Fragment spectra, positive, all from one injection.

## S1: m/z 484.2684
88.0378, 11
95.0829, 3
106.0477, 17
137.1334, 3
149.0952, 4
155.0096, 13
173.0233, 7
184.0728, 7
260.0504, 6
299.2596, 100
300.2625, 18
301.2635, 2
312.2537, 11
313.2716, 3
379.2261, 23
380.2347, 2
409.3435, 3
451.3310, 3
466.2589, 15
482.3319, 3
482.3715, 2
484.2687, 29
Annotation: Ion formula C21H43NO9P+; adduct and structure open. A better scan would help confirm this. Observed at 6.9 min.

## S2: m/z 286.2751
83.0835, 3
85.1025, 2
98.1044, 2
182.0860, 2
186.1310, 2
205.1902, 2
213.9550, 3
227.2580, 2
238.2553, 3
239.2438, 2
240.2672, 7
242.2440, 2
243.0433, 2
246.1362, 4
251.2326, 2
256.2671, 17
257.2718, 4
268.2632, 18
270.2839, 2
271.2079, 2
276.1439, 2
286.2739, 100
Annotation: C17H36NO2+; most likely C17H35NO2 as [M+H]+. No structure assigned. Observed at 6.9 min.

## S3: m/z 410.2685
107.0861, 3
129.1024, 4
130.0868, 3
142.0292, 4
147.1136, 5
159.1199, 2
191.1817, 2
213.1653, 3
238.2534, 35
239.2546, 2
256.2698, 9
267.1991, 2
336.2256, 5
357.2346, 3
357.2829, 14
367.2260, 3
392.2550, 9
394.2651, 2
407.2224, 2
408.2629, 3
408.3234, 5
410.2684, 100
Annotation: Neutral losses: H2O to 392.2550. Low-mass fragments fit 129.1024 C6H13N2O+. Formula: undetermined. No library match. Observed at 6.9 min.

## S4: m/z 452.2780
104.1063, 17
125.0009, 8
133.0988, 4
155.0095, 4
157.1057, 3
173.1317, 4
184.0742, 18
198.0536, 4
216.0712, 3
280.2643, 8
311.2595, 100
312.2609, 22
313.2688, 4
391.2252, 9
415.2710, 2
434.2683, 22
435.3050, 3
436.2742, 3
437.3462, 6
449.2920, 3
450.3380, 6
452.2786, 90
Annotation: Ion formula C21H43NO7P+; adduct and structure open. A better scan would help confirm this. Observed at 6.9 min.

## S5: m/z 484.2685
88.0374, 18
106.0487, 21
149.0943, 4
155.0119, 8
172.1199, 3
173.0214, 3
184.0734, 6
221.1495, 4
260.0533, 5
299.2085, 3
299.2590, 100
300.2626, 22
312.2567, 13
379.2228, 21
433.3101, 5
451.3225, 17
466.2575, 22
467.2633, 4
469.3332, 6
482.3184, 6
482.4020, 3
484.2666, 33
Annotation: Ion formula C21H43NO9P+; adduct and structure open. Observed at 6.9 min.

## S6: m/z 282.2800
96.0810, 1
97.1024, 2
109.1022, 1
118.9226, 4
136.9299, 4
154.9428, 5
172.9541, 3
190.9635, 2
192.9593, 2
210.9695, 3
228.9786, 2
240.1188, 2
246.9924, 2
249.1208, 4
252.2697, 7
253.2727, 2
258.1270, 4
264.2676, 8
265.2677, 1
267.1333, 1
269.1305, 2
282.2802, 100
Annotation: Ion formula C18H36NO+; adduct and structure open. A better scan would help confirm this. Observed at 7.0 min.

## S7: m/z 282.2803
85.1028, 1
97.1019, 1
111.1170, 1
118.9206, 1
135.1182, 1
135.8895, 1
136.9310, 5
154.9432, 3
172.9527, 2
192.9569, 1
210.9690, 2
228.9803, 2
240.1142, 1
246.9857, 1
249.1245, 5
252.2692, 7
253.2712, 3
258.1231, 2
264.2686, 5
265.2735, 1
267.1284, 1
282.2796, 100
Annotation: Ion formula probably C18H36NO+. Observed at 7.0 min.

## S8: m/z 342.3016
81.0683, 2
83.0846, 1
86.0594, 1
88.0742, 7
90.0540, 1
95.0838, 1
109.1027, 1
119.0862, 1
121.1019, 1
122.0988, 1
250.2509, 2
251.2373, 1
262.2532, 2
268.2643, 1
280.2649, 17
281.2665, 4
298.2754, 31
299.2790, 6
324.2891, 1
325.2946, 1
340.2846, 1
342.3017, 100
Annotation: Ion formula C20H40NO3+; adduct and structure open. A better scan would help confirm this. Observed at 7.0 min.

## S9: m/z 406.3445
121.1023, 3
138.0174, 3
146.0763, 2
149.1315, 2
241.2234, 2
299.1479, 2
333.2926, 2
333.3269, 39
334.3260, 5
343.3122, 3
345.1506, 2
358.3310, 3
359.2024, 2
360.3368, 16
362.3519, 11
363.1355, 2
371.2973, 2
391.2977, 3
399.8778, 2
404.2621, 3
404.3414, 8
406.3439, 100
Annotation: Ion formula probably C24H44N3O2+. Observed at 7.1 min.
Fragment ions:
- 406.3439 = precursor
- 362.3519 = C23H44N3+ (loss of CO2)
- 360.3368 = C23H42N3+ (loss of CH2O2)
- 333.3269 = C22H41N2+ (loss of C2H3NO2)
- 149.1315 = C11H17+

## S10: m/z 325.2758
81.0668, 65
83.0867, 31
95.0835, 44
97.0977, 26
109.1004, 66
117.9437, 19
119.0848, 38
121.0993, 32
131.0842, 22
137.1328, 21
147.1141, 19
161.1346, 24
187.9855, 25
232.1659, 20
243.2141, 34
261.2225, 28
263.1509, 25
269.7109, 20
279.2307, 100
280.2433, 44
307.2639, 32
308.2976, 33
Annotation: Ion formula probably C20H37O3+. Much of the strong signal is not assigned to this ion. Observed at 7.1 min.

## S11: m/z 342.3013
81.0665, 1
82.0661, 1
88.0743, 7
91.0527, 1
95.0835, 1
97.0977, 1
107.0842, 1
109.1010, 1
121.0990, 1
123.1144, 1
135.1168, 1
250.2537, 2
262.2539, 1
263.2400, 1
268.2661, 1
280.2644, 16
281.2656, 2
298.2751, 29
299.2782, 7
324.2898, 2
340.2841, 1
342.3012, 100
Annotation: Ion formula C20H40NO3+; adduct and structure open. A better scan would help confirm this. Observed at 7.1 min.

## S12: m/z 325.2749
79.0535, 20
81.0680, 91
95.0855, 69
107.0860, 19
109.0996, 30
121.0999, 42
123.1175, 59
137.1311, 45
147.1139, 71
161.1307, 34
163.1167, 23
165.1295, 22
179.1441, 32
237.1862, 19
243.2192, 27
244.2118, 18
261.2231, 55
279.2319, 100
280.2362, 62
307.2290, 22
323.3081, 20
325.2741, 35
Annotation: Ion formula C20H37O3+; adduct and structure open. Much of the strong signal is not assigned to this ion. Observed at 7.1 min.

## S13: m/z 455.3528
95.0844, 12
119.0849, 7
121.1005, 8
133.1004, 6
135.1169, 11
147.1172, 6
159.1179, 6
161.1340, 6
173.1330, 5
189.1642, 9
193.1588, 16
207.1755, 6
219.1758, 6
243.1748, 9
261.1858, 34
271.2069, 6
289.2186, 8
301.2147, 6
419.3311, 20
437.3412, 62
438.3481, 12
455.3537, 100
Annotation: C30H47O3+; most likely C30H46O3 as [M+H]+. No structure assigned. Observed at 7.1 min.
Fragment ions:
- 455.3537 = precursor
- 438.3481 = C30H46O2+•
- 437.3412 = C30H45O2+ (loss of H2O)
- 419.3311 = C30H43O+ (loss of 2 H2O)
- 301.2147 = C20H29O2+ (loss of C10H18O)
- 243.1748 = C17H23O+
- 193.1588 = C13H21O+
- 189.1642 = C14H21+
- 173.1330 = C13H17+
- 147.1172 = C11H15+
- 135.1169 = C10H15+
- 133.1004 = C10H13+
- 121.1005 = C9H13+
- 119.0849 = C9H11+
- 95.0844 = C7H11+

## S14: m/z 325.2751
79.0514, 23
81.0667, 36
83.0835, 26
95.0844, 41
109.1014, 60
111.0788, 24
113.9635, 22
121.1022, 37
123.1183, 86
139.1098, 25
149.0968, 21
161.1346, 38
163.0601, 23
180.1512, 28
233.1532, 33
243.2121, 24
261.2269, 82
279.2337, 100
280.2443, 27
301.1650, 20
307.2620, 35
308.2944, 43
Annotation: Ion formula C20H37O3+; adduct and structure open. Much of the strong signal is not assigned to this ion. Observed at 7.1 min.

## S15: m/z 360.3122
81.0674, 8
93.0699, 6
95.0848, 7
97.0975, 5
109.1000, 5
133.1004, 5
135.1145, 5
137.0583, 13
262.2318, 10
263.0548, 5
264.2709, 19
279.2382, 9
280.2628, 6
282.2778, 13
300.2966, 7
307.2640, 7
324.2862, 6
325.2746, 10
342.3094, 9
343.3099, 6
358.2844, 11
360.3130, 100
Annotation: Low-mass fragments fit 133.1004 C10H13+, 95.0848 C7H11+, 93.0699 C7H9+. Formula: undetermined. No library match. Observed at 7.1 min.

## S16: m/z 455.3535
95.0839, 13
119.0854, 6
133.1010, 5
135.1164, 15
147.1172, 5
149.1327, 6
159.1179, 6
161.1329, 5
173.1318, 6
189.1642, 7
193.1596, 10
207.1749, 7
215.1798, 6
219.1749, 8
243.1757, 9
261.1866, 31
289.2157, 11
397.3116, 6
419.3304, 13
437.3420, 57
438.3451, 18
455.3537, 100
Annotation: C30H47O3+; most likely C30H46O3 as [M+H]+. No structure assigned. Observed at 7.1 min.
Fragment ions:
- 455.3537 = precursor
- 437.3420 = C30H45O2+ (loss of H2O)
- 419.3304 = C30H43O+ (loss of 2 H2O)
- 289.2157 = C19H29O2+ (loss of C11H18O)
- 219.1749 = C15H23O+
- 215.1798 = C16H23+
- 207.1749 = C14H23O+
- 189.1642 = C14H21+
- 173.1318 = C13H17+
- 161.1329 = C12H17+
- 149.1327 = C11H17+
- 147.1172 = C11H15+
- 135.1164 = C10H15+
- 133.1010 = C10H13+
- 119.0854 = C9H11+

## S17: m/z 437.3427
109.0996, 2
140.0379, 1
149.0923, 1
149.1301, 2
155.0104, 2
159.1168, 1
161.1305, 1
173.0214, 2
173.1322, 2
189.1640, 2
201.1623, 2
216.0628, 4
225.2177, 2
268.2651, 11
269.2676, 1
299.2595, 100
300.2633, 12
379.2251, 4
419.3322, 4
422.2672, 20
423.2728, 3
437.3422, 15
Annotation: Ion formula probably C30H45O2+. Another ion of the same compound would help confirm this. Much of the strong signal is not assigned to this ion. Observed at 7.1 min.

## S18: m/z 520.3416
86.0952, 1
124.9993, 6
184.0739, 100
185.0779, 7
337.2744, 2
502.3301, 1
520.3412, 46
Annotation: Likely the lipid LPC 18:2 (C26H50NO7P, [M+H]+). Observed at 7.1 min.
Fragment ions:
- 520.3412 = precursor
- 184.0739 = C5H15NO4P+
- 124.9993 = C2H6O4P+

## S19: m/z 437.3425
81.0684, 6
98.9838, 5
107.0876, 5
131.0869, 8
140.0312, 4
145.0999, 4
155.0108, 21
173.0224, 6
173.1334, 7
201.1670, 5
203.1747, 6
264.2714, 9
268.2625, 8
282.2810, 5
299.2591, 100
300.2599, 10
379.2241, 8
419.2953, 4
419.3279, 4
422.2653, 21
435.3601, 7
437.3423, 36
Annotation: Ion formula probably C30H45O2+. A better scan would help confirm this. Much of the strong signal is not assigned to this ion. Observed at 7.2 min.

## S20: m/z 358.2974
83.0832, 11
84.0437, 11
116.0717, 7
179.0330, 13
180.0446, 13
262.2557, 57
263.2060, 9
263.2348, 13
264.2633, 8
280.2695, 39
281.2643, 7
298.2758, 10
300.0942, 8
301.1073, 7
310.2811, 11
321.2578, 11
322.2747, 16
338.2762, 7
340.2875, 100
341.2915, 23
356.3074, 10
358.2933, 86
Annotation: Ion formula C20H40NO4+; adduct and structure open. A better scan would help confirm this. Observed at 7.2 min.

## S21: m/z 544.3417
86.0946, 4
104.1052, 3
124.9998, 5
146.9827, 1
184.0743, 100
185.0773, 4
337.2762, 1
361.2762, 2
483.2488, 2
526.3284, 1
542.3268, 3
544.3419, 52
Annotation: Ion formula C28H51NO7P+; adduct and structure open. A better scan would help confirm this. Observed at 7.2 min.

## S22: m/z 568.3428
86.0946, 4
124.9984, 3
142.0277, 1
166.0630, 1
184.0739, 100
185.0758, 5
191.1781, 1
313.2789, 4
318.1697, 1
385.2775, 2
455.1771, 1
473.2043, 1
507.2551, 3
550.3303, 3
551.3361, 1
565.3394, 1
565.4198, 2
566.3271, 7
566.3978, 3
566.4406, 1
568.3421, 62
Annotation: Likely the lipid LPC 22:6 (C30H50NO7P, [M+H]+). A better scan would help confirm this. Observed at 7.2 min.
Fragment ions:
- 568.3421 = precursor
- 184.0739 = C5H15NO4P+

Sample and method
Sample origin: Mus musculus
Instrument: maXis
Preparation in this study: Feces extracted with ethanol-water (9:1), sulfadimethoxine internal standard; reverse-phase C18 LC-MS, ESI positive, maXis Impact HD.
Material: feces
Strain: C57Bl/6
Treatment: normal chow diet
Method: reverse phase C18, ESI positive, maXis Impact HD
Genotype: Iga knockout
Health: no IgA
Time: 6 months
Antibiotics: none
Extract: ethanol-water (9:1)
Data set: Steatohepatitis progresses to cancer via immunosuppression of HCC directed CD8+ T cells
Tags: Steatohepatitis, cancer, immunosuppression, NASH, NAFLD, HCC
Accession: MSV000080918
